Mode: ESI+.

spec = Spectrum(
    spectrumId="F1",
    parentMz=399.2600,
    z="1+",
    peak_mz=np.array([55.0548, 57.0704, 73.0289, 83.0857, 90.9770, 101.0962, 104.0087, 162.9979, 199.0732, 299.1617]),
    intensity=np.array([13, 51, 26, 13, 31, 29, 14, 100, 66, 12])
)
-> Low-mass fragments fit 101.0962 C6H13O+, 83.0857 C6H11+, 73.0289 C3H5O2+, 57.0704 C4H9+, 55.0548 C4H7+. tR 7.0 min.

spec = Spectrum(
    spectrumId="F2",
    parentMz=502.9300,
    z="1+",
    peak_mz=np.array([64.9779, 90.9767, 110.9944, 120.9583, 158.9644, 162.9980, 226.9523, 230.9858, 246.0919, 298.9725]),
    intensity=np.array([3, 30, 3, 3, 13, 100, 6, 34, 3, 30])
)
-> Reads as inorganic or metal-containing ion. tR 7.3 min.

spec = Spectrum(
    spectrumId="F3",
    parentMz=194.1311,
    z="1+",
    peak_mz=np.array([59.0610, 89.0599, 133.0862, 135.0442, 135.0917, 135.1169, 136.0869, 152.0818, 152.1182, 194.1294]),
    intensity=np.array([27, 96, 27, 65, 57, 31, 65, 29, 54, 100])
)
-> Low-mass fragments fit 135.1169 C10H15+, 59.0610 C2H7N2+. tR 7.4 min.

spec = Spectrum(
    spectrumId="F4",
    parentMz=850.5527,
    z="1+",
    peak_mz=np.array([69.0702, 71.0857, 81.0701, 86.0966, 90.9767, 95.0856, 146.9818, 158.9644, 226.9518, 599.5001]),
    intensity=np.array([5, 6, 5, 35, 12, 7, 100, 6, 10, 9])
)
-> Low-mass fragments fit 95.0856 C7H11+, 86.0966 C5H12N+, 81.0701 C6H9+, 71.0857 C5H11+. tR 7.7 min.

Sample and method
Mass spectrometer: Q Exactive
Run type: blank
Method: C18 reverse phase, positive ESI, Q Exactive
Tags: SEED, untargeted metabolomics, fecal
Accession: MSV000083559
